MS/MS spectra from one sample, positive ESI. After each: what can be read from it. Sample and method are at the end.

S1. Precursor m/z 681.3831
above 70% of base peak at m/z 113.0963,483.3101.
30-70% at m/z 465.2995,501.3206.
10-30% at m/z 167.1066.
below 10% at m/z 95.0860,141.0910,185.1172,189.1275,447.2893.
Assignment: Tentatively CC(C)(O)CCC(=O)C(C)(O)C1C(O)CC2(C)C3CC=C4C(CC(OC5OC(CO)C(O)C(O)C5O)C(=O)C4(C)C)C3(C)C(=O)CC12C or a related isomer (C36H56O12, [M+H]+). Class: Steroids and steroid derivatives. Retention time: 5.3 min.
Peak assignments: 95.0860 C7H11+; 113.0963 C7H13O+; 141.0910 C8H13O2+; 167.1066 C10H15O2+; 185.1172 C10H17O3+; 189.1275 C13H17O+; 483.3101 C30H43O5+; 501.3206 C30H45O6+

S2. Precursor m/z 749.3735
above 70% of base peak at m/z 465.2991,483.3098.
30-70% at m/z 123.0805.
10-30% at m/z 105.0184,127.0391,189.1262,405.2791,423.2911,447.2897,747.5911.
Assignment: Best ion formula, uncertain: C39H57O14+. Retention time: 6.0 min.
Peak assignments: 105.0184 C3H5O4+; 123.0805 C8H11O+; 127.0391 C6H7O3+; 405.2791 C28H37O2+; 423.2911 C28H39O3+; 447.2897 C30H39O3+; 465.2991 C30H41O4+; 483.3098 C30H43O5+

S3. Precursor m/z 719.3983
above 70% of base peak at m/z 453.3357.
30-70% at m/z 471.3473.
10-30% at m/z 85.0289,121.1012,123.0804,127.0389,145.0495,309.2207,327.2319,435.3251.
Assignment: Best ion formula, uncertain: C39H59O12+. Retention time: 6.3 min.
Peak assignments: 85.0289 C4H5O2+; 121.1012 C9H13+; 123.0804 C8H11O+; 127.0389 C6H7O3+; 145.0495 C6H9O4+; 309.2207 C22H29O+; 327.2319 C22H31O2+; 435.3251 C30H43O2+; 453.3357 C30H45O3+; 471.3473 C30H47O4+

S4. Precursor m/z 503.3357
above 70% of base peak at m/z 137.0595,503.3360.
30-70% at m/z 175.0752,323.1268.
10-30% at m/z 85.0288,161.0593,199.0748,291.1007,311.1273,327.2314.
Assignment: Best ion formula, uncertain: C30H47O6+. Retention time: 5.8 min.
Peak assignments: 85.0288 C4H5O2+; 137.0595 C8H9O2+; 161.0593 C10H9O2+; 175.0752 C11H11O2+; 199.0748 C13H11O2+; 327.2314 C22H31O2+; 503.3360 C30H47O6+ precursor

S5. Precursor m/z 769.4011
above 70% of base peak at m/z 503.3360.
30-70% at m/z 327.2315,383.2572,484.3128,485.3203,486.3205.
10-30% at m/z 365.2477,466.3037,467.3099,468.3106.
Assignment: Ion C39H61O15+, likely [M+H]+ of C39H60O15; structure open. Retention time: 6.0 min.
Peak assignments: 327.2315 C22H31O2+; 365.2477 C25H33O2+; 383.2572 C25H35O3+; 468.3106 C26H44O7+•; 486.3205 C26H46O8+•; 503.3360 C30H47O6+

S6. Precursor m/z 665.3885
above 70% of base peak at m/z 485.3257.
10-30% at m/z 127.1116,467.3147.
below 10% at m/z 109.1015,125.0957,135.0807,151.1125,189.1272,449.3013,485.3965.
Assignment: Ion C36H57O11+, likely [M+H]+ of C36H56O11; structure open. Retention time: 5.6 min.
Peak assignments: 109.1015 C8H13+; 127.1116 C8H15O+; 135.0807 C9H11O+; 189.1272 C13H17O+; 467.3147 C30H43O4+; 485.3257 C30H45O5+

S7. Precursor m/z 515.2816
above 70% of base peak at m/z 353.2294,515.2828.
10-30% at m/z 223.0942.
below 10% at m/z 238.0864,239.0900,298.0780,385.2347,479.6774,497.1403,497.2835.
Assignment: Best ion formula, uncertain: C24H44NaO10+. A better scan would help confirm this. Retention time: 5.4 min.
Peak assignments: 223.0942 C10H16NaO4+; 239.0900 C10H16NaO5+; 353.2294 C18H34NaO5+; 515.2828 C24H44NaO10+ precursor

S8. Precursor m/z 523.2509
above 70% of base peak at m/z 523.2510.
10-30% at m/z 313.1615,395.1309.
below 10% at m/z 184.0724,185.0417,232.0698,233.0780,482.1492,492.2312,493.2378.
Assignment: Candidate ion formulas, none certain: C25H40NaO10+ 0.44. Retention time: 6.2 min.

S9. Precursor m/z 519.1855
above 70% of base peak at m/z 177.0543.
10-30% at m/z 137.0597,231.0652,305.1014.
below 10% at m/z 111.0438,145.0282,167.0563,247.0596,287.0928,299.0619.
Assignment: Ion C26H31O11+, likely [M+H]+ of C26H30O11; structure open. Retention time: 5.4 min.
Peak assignments: 137.0597 C8H9O2+; 145.0282 C9H5O2+; 177.0543 C10H9O3+; 231.0652 C13H11O4+; 247.0596 C13H11O5+; 299.0619 C9H15O11+; 305.1014 C16H17O6+

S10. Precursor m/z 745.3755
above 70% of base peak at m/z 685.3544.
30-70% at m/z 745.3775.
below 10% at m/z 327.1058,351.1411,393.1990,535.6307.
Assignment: Ion C38H58NaO13+, likely [M+Na]+ of C38H58O13; structure open. Retention time: 6.2 min.
Peak assignments: 327.1058 C13H20NaO8+; 351.1411 C16H24NaO7+; 685.3544 C36H54NaO11+ loss of C2H4O2; 745.3775 C38H58NaO13+ precursor
Structure candidates for C38H58O13 [M+Na]+, most likely first: Arvenin II, CC(=O)OC(C)(C)CCC(=O)C(C)(O)C1C(O)CC2(C)C3CC=C4C(CC(OC5OC(CO)C(O)C(O)C5O)C(=O)C4(C)C)C3(C)C(=O)CC12C 46%; other 54%

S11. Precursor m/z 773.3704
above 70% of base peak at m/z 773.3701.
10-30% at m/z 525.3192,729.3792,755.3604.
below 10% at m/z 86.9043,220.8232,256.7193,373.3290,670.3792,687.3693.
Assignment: Composition C39H58NaO14+; not identified further. Another ion of the same compound would help confirm this. Retention time: 5.7 min.

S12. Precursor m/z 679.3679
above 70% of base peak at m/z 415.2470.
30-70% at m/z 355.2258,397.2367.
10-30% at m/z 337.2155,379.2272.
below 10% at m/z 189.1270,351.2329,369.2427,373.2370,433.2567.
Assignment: Best ion formula, uncertain: C36H55O12+. Retention time: 5.7 min.
Peak assignments: 189.1270 C13H17O+; 337.2155 C23H29O2+; 351.2329 C24H31O2+; 355.2258 C23H31O3+; 369.2427 C24H33O3+; 373.2370 C23H33O4+; 379.2272 C25H31O3+; 397.2367 C25H33O4+; 415.2470 C25H35O5+; 433.2567 C25H37O6+

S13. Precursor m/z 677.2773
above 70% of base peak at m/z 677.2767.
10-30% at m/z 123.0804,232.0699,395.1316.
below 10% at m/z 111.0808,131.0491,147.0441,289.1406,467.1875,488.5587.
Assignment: Best ion formula, uncertain: C32H46NaO14+. Retention time: 5.6 min.
Peak assignments: 111.0808 C7H11O+; 123.0804 C8H11O+; 131.0491 C9H7O+; 147.0441 C9H7O2+; 232.0699 C11H13NaO4+•; 289.1406 C15H22NaO4+; 395.1316 C17H24NaO9+; 467.1875 C21H32NaO10+; 677.2767 C32H46NaO14+ precursor

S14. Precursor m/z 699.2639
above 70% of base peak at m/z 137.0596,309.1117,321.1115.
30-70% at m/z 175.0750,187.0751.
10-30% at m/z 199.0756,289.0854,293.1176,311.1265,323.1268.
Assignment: Ion C36H43O14+, likely [M+H]+ of C36H42O14; structure open. Retention time: 6.4 min.
Peak assignments: 137.0596 C8H9O2+; 175.0750 C11H11O2+; 187.0751 C12H11O2+; 199.0756 C13H11O2+; 289.0854 C19H13O3+; 293.1176 C19H17O3+; 309.1117 C19H17O4+; 311.1265 C19H19O4+; 321.1115 C20H17O4+; 323.1268 C20H19O4+

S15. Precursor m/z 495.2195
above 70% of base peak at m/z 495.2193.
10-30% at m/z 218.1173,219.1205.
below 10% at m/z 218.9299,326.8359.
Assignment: Best ion formula, uncertain: C23H36NaO10+. A better scan would help confirm this. Retention time: 6.0 min.

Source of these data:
Source: Veronicastrum virginicum
Mass spectrometer: Orbitrap Fusion
Setting: botanical garden, adult live plants
Material: stem
Data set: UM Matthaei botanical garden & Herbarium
